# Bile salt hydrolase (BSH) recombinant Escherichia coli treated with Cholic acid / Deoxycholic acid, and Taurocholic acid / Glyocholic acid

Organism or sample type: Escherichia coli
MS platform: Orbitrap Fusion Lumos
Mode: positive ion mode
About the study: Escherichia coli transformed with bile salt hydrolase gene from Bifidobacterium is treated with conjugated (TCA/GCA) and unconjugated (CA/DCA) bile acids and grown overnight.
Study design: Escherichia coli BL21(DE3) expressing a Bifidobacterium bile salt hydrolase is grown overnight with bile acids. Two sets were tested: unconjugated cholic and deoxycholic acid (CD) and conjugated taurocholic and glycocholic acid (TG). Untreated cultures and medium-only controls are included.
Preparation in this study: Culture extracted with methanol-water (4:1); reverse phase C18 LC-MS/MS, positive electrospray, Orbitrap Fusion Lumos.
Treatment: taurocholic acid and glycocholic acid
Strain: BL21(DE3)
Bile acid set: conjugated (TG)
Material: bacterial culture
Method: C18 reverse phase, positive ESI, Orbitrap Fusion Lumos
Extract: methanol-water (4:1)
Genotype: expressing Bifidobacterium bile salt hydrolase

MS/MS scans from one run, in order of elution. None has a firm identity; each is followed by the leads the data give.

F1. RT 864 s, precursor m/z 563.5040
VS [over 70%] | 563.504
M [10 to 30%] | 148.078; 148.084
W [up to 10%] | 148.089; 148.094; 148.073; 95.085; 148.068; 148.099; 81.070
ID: Best ion formula, uncertain: C36H67O4+. This spectrum alone may not be enough to confirm it.

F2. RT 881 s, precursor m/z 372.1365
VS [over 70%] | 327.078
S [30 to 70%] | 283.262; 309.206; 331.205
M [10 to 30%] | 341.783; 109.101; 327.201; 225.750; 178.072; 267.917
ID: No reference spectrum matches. No confident formula. Mass differences fit C2H7N to 327.078. Low-mass fragments fit 109.101 C8H13+.

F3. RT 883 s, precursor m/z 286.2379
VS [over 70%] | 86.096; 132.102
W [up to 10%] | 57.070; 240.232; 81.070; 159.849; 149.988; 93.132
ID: Tentatively 2-(decanoylamino)hexanoic acid, CCCCCCCCCC(=O)NC(CCCC)C(=O)O or a related isomer (C16H31NO3, [M+H]+).
Possible structures for C16H31NO3 [M+H]+ (probability): Leu-C10:0, CCCCCCCCCC(=O)NC(CC(C)C)C(=O)O (0.30); 2-(decanoylamino)hexanoic acid, CCCCCCCCCC(=O)NC(CCCC)C(=O)O (0.04); 2-(decanoylamino)-3-methylpentanoic acid, CCCCCCCCCC(=O)NC(C(=O)O)C(C)CC (in silico) (0.03); not listed (0.63)
Assigned peaks: 240.232 = C15H30NO+ loss of CH2O2; 132.102 = C6H14NO2+; 86.096 = C5H12N+; 81.070 = C6H9+; 57.070 = C4H9+

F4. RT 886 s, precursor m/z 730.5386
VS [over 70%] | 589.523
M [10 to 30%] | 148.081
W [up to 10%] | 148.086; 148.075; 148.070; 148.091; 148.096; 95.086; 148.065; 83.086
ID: Best ion formula, uncertain: C40H77NO8P+. This spectrum alone may not be enough to confirm it.

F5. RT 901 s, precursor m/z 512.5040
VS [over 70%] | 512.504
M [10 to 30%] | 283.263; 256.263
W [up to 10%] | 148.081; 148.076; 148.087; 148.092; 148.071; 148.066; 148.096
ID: Composition C32H66NO3+; not identified further. A better scan would help confirm this.
Assigned peaks: 512.504 = C32H66NO3+ precursor; 283.263 = C18H35O2+; 256.263 = C16H34NO+

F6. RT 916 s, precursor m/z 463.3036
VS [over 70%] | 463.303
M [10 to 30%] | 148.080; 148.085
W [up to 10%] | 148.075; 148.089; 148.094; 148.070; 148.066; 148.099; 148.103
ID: Composition C25H44NaO6+; not identified further. Another ion of the same compound would help confirm this.

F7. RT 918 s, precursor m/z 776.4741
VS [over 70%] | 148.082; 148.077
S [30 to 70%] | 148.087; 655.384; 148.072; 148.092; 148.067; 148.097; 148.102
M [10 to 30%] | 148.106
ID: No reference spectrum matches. No confident formula.

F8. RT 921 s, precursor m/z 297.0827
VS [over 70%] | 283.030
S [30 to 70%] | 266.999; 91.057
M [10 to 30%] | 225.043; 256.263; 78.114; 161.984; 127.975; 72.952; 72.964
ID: Probably not a sample metabolite as such: iron adduct ion, FeC10H25O4S+.

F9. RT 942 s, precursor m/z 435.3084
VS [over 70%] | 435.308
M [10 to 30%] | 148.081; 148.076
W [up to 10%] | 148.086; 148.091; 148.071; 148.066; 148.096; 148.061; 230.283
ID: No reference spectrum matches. No confident formula.

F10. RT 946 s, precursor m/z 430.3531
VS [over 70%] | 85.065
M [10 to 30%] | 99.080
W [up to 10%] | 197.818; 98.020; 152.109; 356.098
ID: Best ion formula, uncertain: C24H48NO5+.
Assigned peaks: 99.080 = C6H11O+; 85.065 = C5H9O+

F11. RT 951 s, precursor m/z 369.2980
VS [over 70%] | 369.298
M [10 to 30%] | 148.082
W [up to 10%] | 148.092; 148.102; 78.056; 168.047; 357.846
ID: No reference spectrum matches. No confident formula.

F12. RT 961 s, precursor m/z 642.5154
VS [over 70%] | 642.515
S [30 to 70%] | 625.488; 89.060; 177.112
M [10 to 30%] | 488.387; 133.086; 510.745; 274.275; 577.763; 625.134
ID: Best ion formula, uncertain: C33H72NO10+.

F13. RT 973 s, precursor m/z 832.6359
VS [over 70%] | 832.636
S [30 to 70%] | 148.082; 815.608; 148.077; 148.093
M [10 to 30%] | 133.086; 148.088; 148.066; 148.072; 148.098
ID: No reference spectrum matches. No confident formula. Mass differences fit NH3 to 815.608. Low-mass fragments fit 133.086 C6H13O3+. Often a marker: 133.086 (polyethylene glycol unit); isomers are possible.

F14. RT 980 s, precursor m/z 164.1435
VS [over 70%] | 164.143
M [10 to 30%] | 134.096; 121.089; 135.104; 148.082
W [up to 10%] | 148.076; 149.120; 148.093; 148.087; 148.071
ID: Best ion formula, uncertain: C11H18N+. This spectrum alone may not be enough to confirm it.

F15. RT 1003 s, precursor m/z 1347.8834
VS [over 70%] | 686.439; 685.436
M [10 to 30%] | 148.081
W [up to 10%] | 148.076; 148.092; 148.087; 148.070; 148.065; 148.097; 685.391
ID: Best ion formula, uncertain: C84H126NaO8P2+. Another ion of the same compound would help confirm this. Much of the strong signal is not assigned to this ion.

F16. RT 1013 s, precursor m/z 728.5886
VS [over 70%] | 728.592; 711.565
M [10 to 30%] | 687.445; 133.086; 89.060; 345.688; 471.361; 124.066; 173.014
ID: Best ion formula, uncertain: C38H82NO11+. A better scan would help confirm this.

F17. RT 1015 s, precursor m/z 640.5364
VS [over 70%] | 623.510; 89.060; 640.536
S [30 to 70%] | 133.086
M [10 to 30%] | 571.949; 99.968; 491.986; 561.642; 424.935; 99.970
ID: C34H74NO9+; most likely C34H70O9 as [M+NH4]+. No structure assigned.
Possible structures for C34H70O9 [M+NH4]+ (probability): CCCCCCCCCCCCCCCCCCOCCOCCOCCOCCOCCOCCOCCOCCO (0.42); not listed (0.58)
Assigned peaks: 640.536 = C34H74NO9+ precursor; 623.510 = C34H71O9+ loss of NH3

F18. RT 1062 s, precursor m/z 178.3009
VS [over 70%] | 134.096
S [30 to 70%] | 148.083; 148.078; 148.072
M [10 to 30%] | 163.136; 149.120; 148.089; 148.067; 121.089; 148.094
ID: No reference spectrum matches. No confident formula.

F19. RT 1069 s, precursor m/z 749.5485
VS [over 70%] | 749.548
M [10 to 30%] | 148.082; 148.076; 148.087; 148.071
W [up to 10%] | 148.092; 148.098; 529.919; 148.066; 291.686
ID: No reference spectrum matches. No confident formula.

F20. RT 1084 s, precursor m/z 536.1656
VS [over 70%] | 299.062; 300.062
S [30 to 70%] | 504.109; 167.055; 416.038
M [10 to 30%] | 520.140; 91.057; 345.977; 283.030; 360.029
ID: Reads as siloxane background ion. A better scan would help confirm this.

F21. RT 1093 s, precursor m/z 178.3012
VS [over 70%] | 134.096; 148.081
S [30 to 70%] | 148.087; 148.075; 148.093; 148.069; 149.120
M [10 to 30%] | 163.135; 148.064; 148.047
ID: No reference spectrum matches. No confident formula.

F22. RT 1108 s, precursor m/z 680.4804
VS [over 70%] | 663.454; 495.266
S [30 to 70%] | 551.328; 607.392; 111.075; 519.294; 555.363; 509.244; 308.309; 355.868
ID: [M+NH4]+ of C42H63O4P; best candidate, uncertain: Tris(2,4-di-tert-butylphenyl)phosphate, CC(C)(C)c1ccc(OP(=O)(Oc2ccc(C(C)(C)C)cc2C(C)(C)C)Oc2ccc(C(C)(C)C)cc2C(C)(C)C)c(C(C)(C)C)c1.

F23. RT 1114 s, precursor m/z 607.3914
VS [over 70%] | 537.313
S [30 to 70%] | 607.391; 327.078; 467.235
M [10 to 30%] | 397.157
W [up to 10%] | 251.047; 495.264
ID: C38H56O4P+; most likely C38H55O4P as [M+H]+. No structure assigned.
Possible structures for C38H55O4P [M+H]+ (probability): CCC(C)(C)c1ccc(OP(=O)(Oc2ccccc2)Oc2ccc(C(C)(C)CC)cc2C(C)(C)CC)c(C(C)(C)CC)c1 (in silico) (0.10); CCC(C)(C)c1ccc(OP(=O)(Oc2ccc(C(C)(C)CC)cc2)Oc2ccc(C(C)(C)CC)cc2C(C)(C)CC)cc1 (in silico) (0.06); not listed (0.84)
Assigned peaks: 607.391 = C38H56O4P+ precursor; 537.313 = C33H46O4P+ loss of C5H10; 467.235 = C28H36O4P+; 397.157 = C23H26O4P+; 327.078 = C18H16O4P+

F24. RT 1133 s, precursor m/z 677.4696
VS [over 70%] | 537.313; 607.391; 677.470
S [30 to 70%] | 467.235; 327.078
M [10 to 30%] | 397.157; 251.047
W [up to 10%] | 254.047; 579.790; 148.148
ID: Best ion formula, uncertain: C43H66O4P+.
Possible structures for C43H65O4P [M+H]+ (probability): CCC(C)(C)c1ccc(OP(=O)(Oc2ccc(C(C)(C)CC)cc2C(C)(C)CC)Oc2ccc(C(C)(C)CC)cc2C(C)(C)CC)cc1 (in silico) (0.17); not listed (0.83)
Assigned peaks: 677.470 = C43H66O4P+ precursor; 607.391 = C38H56O4P+ loss of C5H10; 537.313 = C33H46O4P+; 467.235 = C28H36O4P+; 397.157 = C23H26O4P+; 327.078 = C18H16O4P+; 251.047 = C12H12O4P+

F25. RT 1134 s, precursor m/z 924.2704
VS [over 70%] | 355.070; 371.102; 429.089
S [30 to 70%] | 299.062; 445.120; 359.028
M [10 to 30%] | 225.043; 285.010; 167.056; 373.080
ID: Reads as siloxane background ion.

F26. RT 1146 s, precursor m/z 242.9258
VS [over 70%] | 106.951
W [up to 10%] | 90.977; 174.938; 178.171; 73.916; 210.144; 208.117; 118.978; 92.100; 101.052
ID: Reads as inorganic or metal-containing ion.

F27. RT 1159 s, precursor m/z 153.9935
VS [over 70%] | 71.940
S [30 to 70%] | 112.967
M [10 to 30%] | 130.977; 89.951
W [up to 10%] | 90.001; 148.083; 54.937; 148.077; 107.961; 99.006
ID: Reads as inorganic or metal-containing ion.
